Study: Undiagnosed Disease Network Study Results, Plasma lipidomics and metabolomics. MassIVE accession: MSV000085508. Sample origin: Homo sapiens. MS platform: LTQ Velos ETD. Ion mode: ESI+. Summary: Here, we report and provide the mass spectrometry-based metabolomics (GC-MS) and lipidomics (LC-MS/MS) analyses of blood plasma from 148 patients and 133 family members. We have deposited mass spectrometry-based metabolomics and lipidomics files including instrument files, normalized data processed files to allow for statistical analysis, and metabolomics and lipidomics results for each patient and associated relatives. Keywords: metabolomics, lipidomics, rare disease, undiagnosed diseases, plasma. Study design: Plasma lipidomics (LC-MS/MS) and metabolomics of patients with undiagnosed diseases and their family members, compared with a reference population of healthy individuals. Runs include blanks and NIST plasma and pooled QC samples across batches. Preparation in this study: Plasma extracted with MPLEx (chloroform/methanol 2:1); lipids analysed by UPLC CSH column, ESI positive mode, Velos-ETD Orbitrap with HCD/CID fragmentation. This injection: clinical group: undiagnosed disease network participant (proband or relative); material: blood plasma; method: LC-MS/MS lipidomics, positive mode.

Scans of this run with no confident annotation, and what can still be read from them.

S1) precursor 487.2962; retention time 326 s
mz 319.1090; ab 163; id C17H20O4P+ (loss of C12H24) / mz 375.1718; ab 999; id C21H28O4P+ (loss of C8H16) / mz 431.2341; ab 162; id C25H36O4P+ (loss of C4H8)
Best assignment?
Tentatively CC(C)(C)c1cc2c(c(C(C)(C)C)c1)OP(=O)(O)Oc1c(cc(C(C)(C)C)cc1C(C)(C)C)C2 (C29H43O4P, [M+H]+). Class: Organic phosphoric acids and derivatives.
Ranked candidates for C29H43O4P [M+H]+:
CC(C)(C)c1cc2c(c(C(C)(C)C)c1)OP(=O)(O)Oc1c(cc(C(C)(C)C)cc1C(C)(C)C)C2, p=0.54
CC(C)(C)c1ccc2c(C(C)(C)C)c1Cc1c(C(C)(C)C)ccc(c1C(C)(C)C)OP(=O)(O)O2, p=0.04
COP1(=O)Oc2c(cc(C(C)(C)C)cc2C(C)(C)C)-c2cc(C(C)(C)C)cc(C(C)(C)C)c2O1, p=0.04
CC(C)(C)c1cc2c(c(C(C)(C)C)c1)Cc1c(cc(C(C)(C)C)cc1C(C)(C)C)OP(=O)(O)O2, p=0.04
something else, p=0.34

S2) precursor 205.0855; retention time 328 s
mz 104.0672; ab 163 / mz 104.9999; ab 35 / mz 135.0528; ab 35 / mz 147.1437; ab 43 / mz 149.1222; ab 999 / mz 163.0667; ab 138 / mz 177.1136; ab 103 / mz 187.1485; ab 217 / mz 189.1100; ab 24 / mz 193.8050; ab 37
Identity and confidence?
Best ion formula, uncertain: C12H13O3+. A better scan would help confirm this. Some main peaks are unassigned, so the spectrum may be mixed.

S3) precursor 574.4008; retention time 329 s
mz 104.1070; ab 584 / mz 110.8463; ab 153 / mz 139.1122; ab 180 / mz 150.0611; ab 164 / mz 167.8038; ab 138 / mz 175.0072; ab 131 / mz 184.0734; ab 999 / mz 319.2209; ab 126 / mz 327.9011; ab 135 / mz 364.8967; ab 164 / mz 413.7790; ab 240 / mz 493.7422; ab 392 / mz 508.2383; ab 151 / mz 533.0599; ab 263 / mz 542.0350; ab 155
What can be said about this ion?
Low-mass fragments fit 139.1122 C9H15O+, 104.1070 C5H14NO+. No formula scored well. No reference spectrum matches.
